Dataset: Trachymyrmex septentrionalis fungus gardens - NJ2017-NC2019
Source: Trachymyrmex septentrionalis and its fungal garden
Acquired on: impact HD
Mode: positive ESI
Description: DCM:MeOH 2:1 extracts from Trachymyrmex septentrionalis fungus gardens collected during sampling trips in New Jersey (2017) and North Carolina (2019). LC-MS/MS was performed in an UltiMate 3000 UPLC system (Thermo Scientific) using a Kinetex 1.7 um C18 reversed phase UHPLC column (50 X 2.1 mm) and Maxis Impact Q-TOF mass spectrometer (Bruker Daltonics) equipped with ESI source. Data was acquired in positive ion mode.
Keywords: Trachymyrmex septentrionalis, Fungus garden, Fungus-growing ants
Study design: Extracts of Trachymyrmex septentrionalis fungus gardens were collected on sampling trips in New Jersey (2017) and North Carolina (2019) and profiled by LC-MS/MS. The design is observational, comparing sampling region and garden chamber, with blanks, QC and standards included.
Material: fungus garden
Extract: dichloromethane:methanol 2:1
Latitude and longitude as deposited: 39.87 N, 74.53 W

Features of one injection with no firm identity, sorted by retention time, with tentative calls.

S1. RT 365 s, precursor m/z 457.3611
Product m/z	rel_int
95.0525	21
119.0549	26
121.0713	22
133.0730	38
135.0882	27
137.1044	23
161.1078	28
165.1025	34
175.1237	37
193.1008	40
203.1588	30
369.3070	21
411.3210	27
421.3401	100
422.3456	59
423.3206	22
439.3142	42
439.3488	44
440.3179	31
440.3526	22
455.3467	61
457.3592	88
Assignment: Losses from the precursor: H2O to 439.3488, 2 H2O to 421.3401. Fragments with one fitting formula: 165.1025 C9H13N2O+, 161.1078 C10H13N2+. No confident formula. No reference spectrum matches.

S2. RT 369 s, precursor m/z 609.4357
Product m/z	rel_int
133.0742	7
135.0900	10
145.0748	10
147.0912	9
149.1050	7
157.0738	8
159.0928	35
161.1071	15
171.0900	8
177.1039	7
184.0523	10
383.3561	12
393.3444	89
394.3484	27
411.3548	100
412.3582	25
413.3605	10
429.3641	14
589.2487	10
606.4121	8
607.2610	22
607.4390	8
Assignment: Ion formula probably C35H61O8+. Another ion of the same compound would help confirm this. Much of the strong signal is not assigned to this ion.

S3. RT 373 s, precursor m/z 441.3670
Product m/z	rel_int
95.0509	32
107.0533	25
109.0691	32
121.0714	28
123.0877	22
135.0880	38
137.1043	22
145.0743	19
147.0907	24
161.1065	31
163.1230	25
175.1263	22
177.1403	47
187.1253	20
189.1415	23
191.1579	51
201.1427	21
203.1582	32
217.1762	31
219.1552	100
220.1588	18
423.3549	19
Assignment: Losses from the precursor: H2O to 423.3549. Fragments with one fitting formula: 163.1230 C10H15N2+. No confident formula. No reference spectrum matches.

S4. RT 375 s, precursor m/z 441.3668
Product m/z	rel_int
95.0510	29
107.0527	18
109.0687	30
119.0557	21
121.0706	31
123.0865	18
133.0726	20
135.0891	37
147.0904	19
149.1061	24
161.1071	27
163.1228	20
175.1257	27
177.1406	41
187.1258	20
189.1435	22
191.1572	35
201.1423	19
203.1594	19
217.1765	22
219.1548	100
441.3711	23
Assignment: Fragments with one fitting formula: 163.1228 C10H15N2+, 161.1071 C10H13N2+. No confident formula. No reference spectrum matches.

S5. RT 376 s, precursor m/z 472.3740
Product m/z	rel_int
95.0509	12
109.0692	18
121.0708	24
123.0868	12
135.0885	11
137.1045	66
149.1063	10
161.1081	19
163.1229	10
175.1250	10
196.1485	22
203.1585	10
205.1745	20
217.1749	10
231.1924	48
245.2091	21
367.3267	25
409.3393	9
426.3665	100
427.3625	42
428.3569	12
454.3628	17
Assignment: Losses from the precursor: H2O to 454.3628, CH2O2 to 426.3665. Fragments with one fitting formula: 163.1229 C10H15N2+. No confident formula. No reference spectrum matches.

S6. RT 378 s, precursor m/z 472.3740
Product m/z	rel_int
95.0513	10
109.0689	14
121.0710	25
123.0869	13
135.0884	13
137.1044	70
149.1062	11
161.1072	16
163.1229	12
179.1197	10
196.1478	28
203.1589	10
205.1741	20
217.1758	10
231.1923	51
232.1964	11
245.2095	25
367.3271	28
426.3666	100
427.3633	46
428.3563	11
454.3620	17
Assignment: Losses from the precursor: H2O to 454.3620, CH2O2 to 426.3666. Fragments with one fitting formula: 163.1229 C10H15N2+, 161.1072 C10H13N2+. No confident formula. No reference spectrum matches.

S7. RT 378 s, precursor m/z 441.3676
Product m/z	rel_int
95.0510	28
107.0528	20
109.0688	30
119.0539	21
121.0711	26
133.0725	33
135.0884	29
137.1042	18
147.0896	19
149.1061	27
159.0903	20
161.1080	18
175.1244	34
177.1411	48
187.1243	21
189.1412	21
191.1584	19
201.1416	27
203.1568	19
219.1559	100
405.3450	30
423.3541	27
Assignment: Losses from the precursor: 2 H2O to 405.3450. No confident formula. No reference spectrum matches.

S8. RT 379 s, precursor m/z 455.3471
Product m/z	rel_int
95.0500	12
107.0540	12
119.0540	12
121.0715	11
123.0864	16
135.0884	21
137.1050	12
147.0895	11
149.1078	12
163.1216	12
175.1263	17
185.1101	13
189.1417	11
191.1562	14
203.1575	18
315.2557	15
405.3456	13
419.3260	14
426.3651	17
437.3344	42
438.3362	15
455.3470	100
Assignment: Losses from the precursor: 2 H2O to 419.3260. No confident formula. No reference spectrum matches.

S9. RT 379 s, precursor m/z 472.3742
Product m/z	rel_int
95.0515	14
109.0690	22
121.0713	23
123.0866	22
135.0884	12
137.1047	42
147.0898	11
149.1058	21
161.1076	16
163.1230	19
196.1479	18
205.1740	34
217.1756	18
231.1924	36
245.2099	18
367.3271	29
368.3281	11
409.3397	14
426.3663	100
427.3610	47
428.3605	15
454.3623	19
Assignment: Losses from the precursor: H2O to 454.3623. Fragments with one fitting formula: 163.1230 C10H15N2+, 161.1076 C10H13N2+. No confident formula. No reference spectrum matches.

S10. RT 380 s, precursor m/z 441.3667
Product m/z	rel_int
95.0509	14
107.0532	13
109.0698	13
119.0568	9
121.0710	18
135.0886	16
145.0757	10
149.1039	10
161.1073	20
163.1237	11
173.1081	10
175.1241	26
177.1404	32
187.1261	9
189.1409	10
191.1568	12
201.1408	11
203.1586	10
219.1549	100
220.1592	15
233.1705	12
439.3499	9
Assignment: Fragments with one fitting formula: 161.1073 C10H13N2+, 145.0757 C9H9N2+. No confident formula. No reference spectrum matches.

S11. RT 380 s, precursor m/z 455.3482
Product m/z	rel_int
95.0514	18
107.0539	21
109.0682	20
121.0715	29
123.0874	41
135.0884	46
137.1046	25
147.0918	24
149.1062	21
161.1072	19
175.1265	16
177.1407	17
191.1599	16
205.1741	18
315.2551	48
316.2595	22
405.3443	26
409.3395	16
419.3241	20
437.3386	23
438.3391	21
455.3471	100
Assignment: Fragments with one fitting formula: 161.1072 C10H13N2+, 147.0918 C9H11N2+. No confident formula. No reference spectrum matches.

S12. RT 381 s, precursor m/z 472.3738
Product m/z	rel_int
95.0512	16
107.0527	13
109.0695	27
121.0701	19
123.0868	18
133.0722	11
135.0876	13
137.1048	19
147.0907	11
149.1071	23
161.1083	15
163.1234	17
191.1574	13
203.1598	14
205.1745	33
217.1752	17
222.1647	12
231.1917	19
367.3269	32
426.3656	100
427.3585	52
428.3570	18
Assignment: Fragments with one fitting formula: 163.1234 C10H15N2+, 149.1071 C9H13N2+. No confident formula. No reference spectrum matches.

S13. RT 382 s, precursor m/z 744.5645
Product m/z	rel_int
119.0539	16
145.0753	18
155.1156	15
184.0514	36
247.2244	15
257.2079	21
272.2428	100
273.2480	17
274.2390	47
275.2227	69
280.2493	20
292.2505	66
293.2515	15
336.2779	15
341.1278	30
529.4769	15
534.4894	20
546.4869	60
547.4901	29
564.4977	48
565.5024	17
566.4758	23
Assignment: Ion formula probably C41H78NO10+.

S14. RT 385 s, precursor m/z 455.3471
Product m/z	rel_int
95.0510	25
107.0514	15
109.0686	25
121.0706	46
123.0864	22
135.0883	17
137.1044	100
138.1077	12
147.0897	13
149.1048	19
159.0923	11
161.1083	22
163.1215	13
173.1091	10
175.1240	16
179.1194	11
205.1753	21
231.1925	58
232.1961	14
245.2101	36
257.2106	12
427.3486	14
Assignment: No confident formula. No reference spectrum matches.

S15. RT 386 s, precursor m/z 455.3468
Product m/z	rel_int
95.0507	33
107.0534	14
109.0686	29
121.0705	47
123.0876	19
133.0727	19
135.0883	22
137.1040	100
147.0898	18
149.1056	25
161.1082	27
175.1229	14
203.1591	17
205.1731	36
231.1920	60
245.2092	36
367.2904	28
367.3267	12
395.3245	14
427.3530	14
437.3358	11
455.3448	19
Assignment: Losses from the precursor: H2O to 437.3358, C2H4O2 to 395.3245. No confident formula. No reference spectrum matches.
